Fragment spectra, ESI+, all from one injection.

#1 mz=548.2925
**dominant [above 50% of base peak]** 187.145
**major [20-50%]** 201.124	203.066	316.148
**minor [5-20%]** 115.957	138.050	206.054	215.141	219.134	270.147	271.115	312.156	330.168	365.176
Unknown. Elutes at 3.3 min.

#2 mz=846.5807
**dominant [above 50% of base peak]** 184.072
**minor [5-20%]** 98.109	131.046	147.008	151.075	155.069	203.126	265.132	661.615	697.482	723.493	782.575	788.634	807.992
Best ion formula, uncertain: C47H86KNO7P+. This ion alone may not settle the call. Elutes at 7.9 min.
Peaks: 151.075 C9H11O2+; 155.069 C8H11O3+; 203.126 C10H19O4+; 661.615 C43H81O4+

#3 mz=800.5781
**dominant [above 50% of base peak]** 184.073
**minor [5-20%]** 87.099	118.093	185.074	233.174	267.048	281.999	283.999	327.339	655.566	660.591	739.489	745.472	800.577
Tentatively the lipid PC 36:3;O (C44H82NO9P, [M+H]+). Elutes at 10.1 min.
Peaks: 233.174 C12H25O4+; 281.999 C7H9NO9P+; 655.566 C43H75O4+; 660.591 C42H78NO4+; 800.577 C44H83NO9P+ precursor

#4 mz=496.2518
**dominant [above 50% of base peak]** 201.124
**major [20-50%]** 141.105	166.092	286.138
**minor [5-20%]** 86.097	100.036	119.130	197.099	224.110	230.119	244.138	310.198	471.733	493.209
Low-mass fragments fit 119.130 C4H15N4+, 86.097 C5H12N+. Elutes at 3.5 min.

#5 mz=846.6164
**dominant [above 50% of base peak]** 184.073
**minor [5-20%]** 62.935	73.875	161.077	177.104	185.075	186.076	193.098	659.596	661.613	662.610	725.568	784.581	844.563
Best ion formula, uncertain: C46H89NO10P+. Elutes at 8.2 min.
Peaks: 193.098 C8H18O3P+; 659.596 C43H79O4+; 661.613 C43H81O4+; 725.568 C39H82O9P+; 784.581 C44H83NO8P+ (C2H6O2 lost)

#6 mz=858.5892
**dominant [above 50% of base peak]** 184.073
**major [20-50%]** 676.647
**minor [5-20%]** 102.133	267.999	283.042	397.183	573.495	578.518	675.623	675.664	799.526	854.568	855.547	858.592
Best ion formula, uncertain: C46H85NO11P+. This scan alone may not settle the call. Elutes at 9.3 min.

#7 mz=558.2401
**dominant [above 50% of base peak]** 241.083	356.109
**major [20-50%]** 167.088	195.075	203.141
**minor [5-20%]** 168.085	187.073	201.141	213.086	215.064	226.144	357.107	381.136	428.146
No annotation. Elutes at 3.3 min.

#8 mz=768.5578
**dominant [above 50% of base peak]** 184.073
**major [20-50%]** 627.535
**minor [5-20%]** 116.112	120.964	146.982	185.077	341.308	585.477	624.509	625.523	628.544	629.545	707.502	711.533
Best ion formula, uncertain: C43H79NO8P+. Elutes at 9.7 min.
Peaks: 624.509 C37H71NO4P+; 627.535 C41H71O4+; 707.502 C41H72O7P+ (C2H7NO lost); 711.533 C41H76O7P+ (C2H3NO lost)

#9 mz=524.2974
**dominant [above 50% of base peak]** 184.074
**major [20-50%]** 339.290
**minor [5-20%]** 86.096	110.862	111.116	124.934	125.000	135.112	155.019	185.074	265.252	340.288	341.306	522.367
Likely formula C24H46NO9P ([M+H]+, ion C24H47NO9P+). Elutes at 6.8 min.
Peaks: 86.096 C5H12N+; 111.116 C8H15+; 125.000 C2H6O4P+; 265.252 C18H33O+; 339.290 C21H39O3+; 341.306 C21H41O3+

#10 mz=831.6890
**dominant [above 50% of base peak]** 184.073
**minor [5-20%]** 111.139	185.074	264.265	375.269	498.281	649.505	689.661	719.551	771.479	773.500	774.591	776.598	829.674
Best ion formula, uncertain: C47H96N2O7P+. This scan alone may not settle the call. Elutes at 8.4 min.
Peaks: 375.269 C27H35O+

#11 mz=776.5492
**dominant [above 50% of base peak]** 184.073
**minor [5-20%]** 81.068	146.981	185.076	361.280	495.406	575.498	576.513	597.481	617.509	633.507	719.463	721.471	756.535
Best ion formula, uncertain: C41H79NO10P+. This scan alone may not settle the call. Elutes at 9.8 min.
Peaks: 495.406 C30H55O5+; 617.509 C39H69O5+; 633.507 C39H69O6+

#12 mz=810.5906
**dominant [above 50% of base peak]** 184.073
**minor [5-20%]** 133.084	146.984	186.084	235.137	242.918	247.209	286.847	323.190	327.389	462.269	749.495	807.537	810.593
Best ion formula, uncertain: C44H86NNaO8P+. This ion alone may not settle the call. Elutes at 7.2 min.
Peaks: 146.984 C4H4O4P+

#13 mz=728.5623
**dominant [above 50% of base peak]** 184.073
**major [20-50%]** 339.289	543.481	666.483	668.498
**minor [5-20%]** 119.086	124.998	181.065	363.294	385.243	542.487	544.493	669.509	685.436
Best ion formula, uncertain: C41H79NO7P+. This scan alone may not settle the call. Elutes at 8.8 min.
Peaks: 119.086 C9H11+; 181.065 C13H9O+; 339.289 C21H39O3+; 666.483 C38H69NO6P+ (C3H10O lost); 668.498 C38H71NO6P+ (C3H8O lost)

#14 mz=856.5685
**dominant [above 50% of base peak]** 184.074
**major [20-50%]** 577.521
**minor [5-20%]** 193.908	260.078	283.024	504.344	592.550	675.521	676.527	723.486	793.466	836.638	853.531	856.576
Best ion formula, uncertain: C46H83NO11P+. Elutes at 9.0 min.
Peaks: 260.078 C10H14NO7+; 504.344 C26H51NO6P+; 723.486 C44H67O8+; 856.576 C46H83NO11P+ precursor

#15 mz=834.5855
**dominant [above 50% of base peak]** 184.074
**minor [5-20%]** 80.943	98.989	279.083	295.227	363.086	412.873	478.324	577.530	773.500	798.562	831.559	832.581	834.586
Best ion formula, uncertain: C44H85NO11P+. Elutes at 8.0 min.
Peaks: 295.227 C18H31O3+; 478.324 C24H49NO6P+; 798.562 C44H81NO9P+ (2 H2O lost)

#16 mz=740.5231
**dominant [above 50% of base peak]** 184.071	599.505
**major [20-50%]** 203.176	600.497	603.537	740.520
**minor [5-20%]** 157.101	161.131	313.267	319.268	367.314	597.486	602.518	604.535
Best ion formula, uncertain: C41H75NO8P+. Elutes at 10.4 min.
Peaks: 157.101 C12H13+; 161.131 C12H17+; 599.505 C39H67O4+; 600.497 C38H66NO4+; 603.537 C39H71O4+; 740.520 C41H75NO8P+ precursor

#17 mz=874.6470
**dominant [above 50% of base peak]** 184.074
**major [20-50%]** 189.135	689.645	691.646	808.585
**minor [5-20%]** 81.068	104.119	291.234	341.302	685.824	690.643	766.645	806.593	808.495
Tentatively the lipid PS 42:1 (C48H92NO10P, [M+H]+). This scan alone may not settle the call. Elutes at 8.7 min.
Peaks: 341.302 C21H41O3+; 689.645 C45H85O4+; 766.645 C46H89NO5P+; 806.593 C43H85NO10P+ (C5H8 lost); 808.585 C46H83NO8P+ (C2H10O2 lost)

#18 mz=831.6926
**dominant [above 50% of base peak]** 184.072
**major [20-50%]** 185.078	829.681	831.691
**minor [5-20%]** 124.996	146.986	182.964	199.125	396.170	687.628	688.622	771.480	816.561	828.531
Best ion formula, uncertain: C47H96N2O7P+. Elutes at 9.2 min.
Peaks: 688.622 C44H82NO4+; 831.691 C47H96N2O7P+ precursor

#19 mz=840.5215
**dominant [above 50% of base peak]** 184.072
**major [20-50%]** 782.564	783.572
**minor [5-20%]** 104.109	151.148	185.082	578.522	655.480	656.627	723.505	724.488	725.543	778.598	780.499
Precursor loses C2H4O2 to 780.499. Low-mass fragments fit 151.148 C11H19+. Elutes at 8.3 min.

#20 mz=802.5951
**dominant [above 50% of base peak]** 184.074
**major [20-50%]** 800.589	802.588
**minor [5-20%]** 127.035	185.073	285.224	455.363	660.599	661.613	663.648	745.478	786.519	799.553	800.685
Tentatively the lipid PC 36:2;O (C44H84NO9P, [M+H]+). Elutes at 8.8 min.
Peaks: 455.363 C27H52O3P+; 661.613 C43H81O4+; 802.588 C44H85NO9P+ precursor

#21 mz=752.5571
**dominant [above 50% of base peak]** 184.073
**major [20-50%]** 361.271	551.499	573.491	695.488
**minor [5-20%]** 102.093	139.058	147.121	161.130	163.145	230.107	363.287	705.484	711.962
Best ion formula, uncertain: C43H79NO7P+. Elutes at 8.7 min.
Peaks: 361.271 C23H37O3+; 363.287 C23H39O3+; 551.499 C35H67O4+

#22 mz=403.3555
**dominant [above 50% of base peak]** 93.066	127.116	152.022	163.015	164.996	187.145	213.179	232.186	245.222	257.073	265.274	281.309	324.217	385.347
Best ion formula, uncertain: C27H47O2+. Some main peaks are unassigned, so the spectrum may be mixed. Elutes at 8.7 min.

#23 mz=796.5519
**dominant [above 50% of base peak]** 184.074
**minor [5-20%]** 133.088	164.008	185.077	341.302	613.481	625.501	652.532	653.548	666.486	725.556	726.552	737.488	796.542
Best ion formula, uncertain: C44H79NO9P+. Elutes at 10.1 min.
Peaks: 341.302 C21H41O3+; 653.548 C43H73O4+; 796.542 C44H79NO9P+ precursor

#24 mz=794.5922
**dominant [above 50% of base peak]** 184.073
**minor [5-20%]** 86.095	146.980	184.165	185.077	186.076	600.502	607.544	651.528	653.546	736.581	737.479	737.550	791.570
Likely the lipid PC 34:0;O2 (C42H84NO10P, [M+H]+). Elutes at 9.3 min.
Peaks: 86.095 C5H12N+; 607.544 C35H76O5P+; 651.528 C36H76O7P+; 653.546 C36H78O7P+; 736.581 C40H83NO8P+ (C2H2O2 lost)

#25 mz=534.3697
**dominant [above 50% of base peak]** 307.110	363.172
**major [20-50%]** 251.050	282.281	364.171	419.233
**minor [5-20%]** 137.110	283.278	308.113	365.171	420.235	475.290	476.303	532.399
Best ion formula, uncertain: C31H53NO4P+. This ion alone may not settle the call. Elutes at 10.4 min.
Peaks: 307.110 C16H20O4P+; 363.172 C20H28O4P+; 419.233 C24H36O4P+

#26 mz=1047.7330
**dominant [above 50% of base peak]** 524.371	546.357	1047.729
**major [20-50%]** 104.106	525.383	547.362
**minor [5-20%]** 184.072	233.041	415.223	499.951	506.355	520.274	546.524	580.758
The ion is C52H109N2O14P2+. This scan alone may not settle the call. Some main peaks are unassigned, so the spectrum may be mixed. Elutes at 7.4 min.

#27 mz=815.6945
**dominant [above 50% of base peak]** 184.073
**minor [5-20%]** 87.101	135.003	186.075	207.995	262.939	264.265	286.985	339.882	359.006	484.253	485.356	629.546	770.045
Likely the lipid SM 42:1;O2 (C47H95N2O6P, [M+H]+). Elutes at 6.6 min.

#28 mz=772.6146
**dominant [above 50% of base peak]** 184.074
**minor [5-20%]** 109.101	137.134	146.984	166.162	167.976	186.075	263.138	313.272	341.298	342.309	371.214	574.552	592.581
Best ion formula, uncertain: C44H87NO7P+. This scan alone may not settle the call. Elutes at 7.5 min.
Peaks: 109.101 C8H13+; 146.984 C4H4O4P+; 186.075 C8H12NO4+; 263.138 C12H24O4P+; 313.272 C19H37O3+; 574.552 C38H72NO2+; 592.581 C42H74N+

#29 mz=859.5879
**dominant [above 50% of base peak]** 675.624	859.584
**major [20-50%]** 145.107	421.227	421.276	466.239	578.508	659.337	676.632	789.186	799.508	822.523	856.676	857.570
Best ion formula, uncertain: C47H85N2NaO8P+. This ion alone may not settle the call. Elutes at 8.5 min.

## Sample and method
Organism listed for the study: Homo sapiens
MS platform: maXis
Preparation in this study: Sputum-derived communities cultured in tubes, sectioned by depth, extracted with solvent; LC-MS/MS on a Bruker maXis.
Material: sputum culture section
Treatment: tobramycin
Study: 3D WinCF Tubes
Accession: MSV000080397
